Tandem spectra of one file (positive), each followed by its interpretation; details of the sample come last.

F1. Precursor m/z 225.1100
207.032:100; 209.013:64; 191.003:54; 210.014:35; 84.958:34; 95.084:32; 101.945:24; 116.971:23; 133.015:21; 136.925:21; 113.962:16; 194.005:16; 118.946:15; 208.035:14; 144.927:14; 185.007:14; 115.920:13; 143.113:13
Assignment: Unknown. Retention 4.5 min.

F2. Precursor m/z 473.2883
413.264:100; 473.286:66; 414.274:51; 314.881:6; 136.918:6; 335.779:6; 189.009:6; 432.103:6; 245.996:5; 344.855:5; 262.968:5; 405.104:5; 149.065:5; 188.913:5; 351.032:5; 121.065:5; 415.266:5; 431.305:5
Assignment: Tentative composition C26H42NaO6+. Retention 5.8 min.
Peak assignments: 473.286: precursor; 413.264: C24H38NaO4+ (C2H4O2 lost); 121.065: C8H9O+

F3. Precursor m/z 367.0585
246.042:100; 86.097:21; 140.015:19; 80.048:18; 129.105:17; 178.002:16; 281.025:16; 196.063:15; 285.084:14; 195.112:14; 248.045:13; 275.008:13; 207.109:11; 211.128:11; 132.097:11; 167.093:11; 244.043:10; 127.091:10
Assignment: Fragments with one fitting formula: 86.097 C5H12N+. Possible markers: 86.097 (leucine or isoleucine immonium). Retention 1.5 min.

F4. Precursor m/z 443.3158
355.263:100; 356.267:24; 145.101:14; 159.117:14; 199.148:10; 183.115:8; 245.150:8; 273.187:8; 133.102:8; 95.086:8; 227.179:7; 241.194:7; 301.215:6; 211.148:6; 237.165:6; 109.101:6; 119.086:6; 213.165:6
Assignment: [M+H-2H2O]+ of C28H46O6; probably CC(CCC(=O)OCC=CCO)C1CCC2C3C(O)CC4CC(O)CCC4(C)C3CC(O)C12C or a near isomer. Retention 6.4 min.
Possible structures for C28H46O6 [M+H-2H2O]+ (probability): CC(CCC(=O)OCC=CCO)C1CCC2C3C(O)CC4CC(O)CCC4(C)C3CC(O)C12C (0.42); CCCC(=O)OC1CCC2(C)C(C1)CC(O)C1C2CC(O)C2(C)C(C(C)CCC(=O)O)CCC12 (in silico) (0.05); not listed (0.53)
Peak assignments: 355.263: C24H35O2+ (C4H8O2 lost); 301.215: C20H29O2+; 227.179: C17H23+; 211.148: C16H19+; 199.148: C15H19+; 159.117: C12H15+; 145.101: C11H13+; 133.102: C10H13+; 119.086: C9H11+; 109.101: C8H13+; 95.086: C7H11+

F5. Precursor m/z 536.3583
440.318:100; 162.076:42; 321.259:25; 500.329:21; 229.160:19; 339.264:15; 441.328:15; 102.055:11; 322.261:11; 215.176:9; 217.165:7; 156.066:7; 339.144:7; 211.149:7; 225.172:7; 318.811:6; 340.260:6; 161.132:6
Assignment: Tentative composition C30H50NO7+. Retention 5.4 min.
Peak assignments: 440.318: C28H42NO3+ (C2H8O4 lost); 339.144: C17H23O7+; 162.076: C6H12NO4+; 161.132: C12H17+; 156.066: C7H10NO3+; 102.055: C4H8NO2+

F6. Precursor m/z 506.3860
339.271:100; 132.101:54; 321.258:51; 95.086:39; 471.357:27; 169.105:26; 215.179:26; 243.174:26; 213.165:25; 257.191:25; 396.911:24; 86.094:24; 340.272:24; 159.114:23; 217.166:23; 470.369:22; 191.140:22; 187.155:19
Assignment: Tentative composition C30H52NO5+. Much of the strong signal is not assigned to this ion. Retention 6.2 min.

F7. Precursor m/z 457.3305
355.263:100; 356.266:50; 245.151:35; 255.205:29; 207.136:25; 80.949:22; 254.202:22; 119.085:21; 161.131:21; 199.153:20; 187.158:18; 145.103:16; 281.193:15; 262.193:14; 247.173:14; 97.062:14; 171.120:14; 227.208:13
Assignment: Tentative composition C29H45O4+. This scan alone may not settle the call. Much of the strong signal is not assigned to this ion. Retention 6.5 min.

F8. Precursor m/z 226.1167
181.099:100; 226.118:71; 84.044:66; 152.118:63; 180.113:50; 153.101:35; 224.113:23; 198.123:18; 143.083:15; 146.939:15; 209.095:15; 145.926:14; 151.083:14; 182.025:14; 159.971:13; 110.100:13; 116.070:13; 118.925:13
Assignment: Fragments with one fitting formula: 84.044 C4H6NO+. Possible markers: 84.044 (glutamate or glutamine fragment). Retention 1.5 min.

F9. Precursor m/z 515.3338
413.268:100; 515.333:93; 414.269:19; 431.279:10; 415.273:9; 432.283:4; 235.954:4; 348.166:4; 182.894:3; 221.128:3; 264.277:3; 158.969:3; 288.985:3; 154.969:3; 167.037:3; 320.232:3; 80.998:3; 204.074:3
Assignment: Tentative composition C29H48NaO6+. Retention 6.5 min.
Peak assignments: 515.333: precursor; 431.279: C26H39O5+ (C3H9NaO lost); 413.268: C26H37O4+

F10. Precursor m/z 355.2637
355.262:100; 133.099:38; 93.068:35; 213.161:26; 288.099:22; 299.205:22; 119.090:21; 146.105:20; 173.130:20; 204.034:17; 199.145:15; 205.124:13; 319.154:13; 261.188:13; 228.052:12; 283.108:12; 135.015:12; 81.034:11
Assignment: Ion formula C24H35O2+; adduct and structure open. This scan alone may not settle the call. Much of the strong signal is not assigned to this ion. Retention 4.0 min.

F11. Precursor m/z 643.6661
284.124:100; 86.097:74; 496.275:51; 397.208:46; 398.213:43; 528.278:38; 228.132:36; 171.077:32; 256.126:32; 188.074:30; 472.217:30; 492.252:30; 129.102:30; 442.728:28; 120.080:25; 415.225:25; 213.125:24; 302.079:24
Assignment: Fragments with one fitting formula: 171.077 C7H11N2O3+, 129.102 C6H13N2O+, 120.080 C8H10N+. Possible markers: 120.080 (phenylalanine immonium). Retention 2.7 min.

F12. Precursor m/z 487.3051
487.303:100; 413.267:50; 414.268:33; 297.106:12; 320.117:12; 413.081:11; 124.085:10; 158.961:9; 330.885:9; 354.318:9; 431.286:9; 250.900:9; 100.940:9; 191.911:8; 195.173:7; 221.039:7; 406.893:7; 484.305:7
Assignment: Tentative composition C27H44NaO6+. This scan alone may not settle the call. Retention 6.2 min.

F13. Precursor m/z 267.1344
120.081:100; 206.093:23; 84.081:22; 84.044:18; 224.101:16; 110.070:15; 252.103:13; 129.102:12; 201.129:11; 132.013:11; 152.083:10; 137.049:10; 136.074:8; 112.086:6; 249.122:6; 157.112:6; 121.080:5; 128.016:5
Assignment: Ion C13H19N2O4+, likely [M+H]+ of C13H18N2O4; structure open. Retention 1.1 min.
Peak assignments: 249.122: C13H17N2O3+ (H2O lost); 206.093: C12H14O3+•; 152.083: C9H12O2+•; 129.102: C6H13N2O+; 120.081: C8H10N+; 84.081: C5H10N+; 84.044: C4H6NO+

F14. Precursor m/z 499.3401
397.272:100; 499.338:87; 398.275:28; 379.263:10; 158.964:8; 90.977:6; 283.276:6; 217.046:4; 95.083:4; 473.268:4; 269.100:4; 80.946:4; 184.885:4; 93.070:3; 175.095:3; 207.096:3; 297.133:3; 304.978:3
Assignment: Ion C29H48NaO5+, likely [M+Na]+ of C29H48O5; structure open. Likely class: Steroids and steroid derivatives. This scan alone may not settle the call. Retention 6.9 min.
Peak assignments: 499.338: precursor; 379.263: C26H35O2+; 217.046: C10H10NaO4+

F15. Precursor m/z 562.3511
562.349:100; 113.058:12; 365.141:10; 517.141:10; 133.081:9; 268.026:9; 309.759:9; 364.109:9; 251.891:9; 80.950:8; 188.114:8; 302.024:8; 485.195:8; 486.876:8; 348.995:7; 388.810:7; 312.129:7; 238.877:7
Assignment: Ion formula C33H49NNaO5+; adduct and structure open. This scan alone may not settle the call. Retention 6.2 min.

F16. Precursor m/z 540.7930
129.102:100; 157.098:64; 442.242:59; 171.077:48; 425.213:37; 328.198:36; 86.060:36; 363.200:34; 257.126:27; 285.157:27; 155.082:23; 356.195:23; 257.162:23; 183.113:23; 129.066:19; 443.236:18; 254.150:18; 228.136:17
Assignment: Fragments with one fitting formula: 129.102 C6H13N2O+, 86.060 C4H8NO+. Retention 2.3 min.

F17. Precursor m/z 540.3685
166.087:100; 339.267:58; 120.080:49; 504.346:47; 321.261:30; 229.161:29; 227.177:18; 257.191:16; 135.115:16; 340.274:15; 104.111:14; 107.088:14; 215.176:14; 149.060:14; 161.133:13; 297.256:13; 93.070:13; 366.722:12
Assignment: [M+H]+ of C33H49NO5; probably Phenylalanine conjugated chenodeoxycholic acid, CC(CCC(=O)NC(Cc1ccccc1)C(=O)O)C1CCC2C3C(O)CC4CC(O)CCC4(C)C3CCC12C or a near isomer. Retention 6.2 min.

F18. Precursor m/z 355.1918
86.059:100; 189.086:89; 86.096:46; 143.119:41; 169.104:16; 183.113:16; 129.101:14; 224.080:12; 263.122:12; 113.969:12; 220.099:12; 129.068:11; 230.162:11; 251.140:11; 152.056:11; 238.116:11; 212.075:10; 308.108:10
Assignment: Fragments with one fitting formula: 143.119 C7H15N2O+, 86.096 C5H12N+, 86.059 C4H8NO+. Possible markers: 86.096 (leucine or isoleucine immonium). Retention 1.5 min.

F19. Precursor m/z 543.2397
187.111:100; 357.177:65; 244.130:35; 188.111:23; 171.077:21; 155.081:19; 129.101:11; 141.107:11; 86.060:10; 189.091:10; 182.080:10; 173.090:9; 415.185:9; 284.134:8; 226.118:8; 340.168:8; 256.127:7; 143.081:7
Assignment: Ion C22H35N6O10+, likely [M+H]+ of C22H34N6O10; structure open. This scan alone may not settle the call. Retention 1.1 min.
Peak assignments: 244.130: C10H18N3O4+; 189.091: C12H13O2+; 187.111: C11H13N3+•; 182.080: C9H12NO3+; 171.077: C7H11N2O3+; 155.081: C7H11N2O2+; 143.081: C6H11N2O2+; 86.060: C4H8NO+

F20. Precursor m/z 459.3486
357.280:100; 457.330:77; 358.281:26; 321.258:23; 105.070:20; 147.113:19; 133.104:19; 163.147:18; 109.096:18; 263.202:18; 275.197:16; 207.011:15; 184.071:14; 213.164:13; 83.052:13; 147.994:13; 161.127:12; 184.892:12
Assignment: Tentative composition C29H47O4+. This scan alone may not settle the call. Retention 6.9 min.

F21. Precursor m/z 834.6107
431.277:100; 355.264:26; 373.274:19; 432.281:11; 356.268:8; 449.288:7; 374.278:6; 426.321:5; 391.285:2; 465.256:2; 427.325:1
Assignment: Tentative composition C48H84NO10+. Retention 4.9 min.

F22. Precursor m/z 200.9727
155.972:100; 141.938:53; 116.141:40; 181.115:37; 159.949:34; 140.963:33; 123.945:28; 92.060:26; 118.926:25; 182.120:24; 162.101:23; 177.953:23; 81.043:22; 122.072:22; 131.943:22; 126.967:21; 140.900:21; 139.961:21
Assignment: Reads as inorganic or metal-containing ion. Retention 6.8 min.

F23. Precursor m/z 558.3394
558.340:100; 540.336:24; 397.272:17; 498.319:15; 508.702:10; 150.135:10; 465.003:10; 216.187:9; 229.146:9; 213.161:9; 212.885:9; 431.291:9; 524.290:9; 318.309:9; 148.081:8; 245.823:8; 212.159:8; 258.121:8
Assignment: Tentative composition C30H49NNaO7+. This ion alone may not settle the call. Retention 5.4 min.

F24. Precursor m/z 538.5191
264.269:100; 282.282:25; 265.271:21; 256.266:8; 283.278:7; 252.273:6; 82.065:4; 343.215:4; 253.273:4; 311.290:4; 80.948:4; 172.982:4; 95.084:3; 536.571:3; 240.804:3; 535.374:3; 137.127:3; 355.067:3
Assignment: A weak lead: Cer 34:1;O2, C34H67NO3, [M+H]+. This scan alone may not settle the call. Retention 6.9 min.
Peak assignments: 264.269: C18H34N+; 82.065: C5H8N+

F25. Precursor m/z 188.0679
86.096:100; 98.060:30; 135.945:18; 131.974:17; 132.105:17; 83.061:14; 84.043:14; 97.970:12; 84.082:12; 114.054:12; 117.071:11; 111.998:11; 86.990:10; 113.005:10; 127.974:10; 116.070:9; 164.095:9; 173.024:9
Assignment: Fragments with one fitting formula: 98.060 C5H8NO+, 83.061 C4H7N2+. Retention 1.2 min.

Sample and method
Organism: Catabacter hongkongensis
Mass spectrometer: maXis
Preparation in this study: Cultures frozen, freeze-thawed, extracted with methanol, dried and resuspended in 50% methanol with sulfadimethoxine. Thermo UltiMate UPLC, Kinetex polar C18, Bruker maXis HD Q-ToF, positive ESI MS/MS.
Material: bacterial culture
Time: 72 h anaerobic incubation
Medium: fecal culture medium with bile salts
Extract: methanol
Strain: Catabacter hongkongensis AB8_9
Method: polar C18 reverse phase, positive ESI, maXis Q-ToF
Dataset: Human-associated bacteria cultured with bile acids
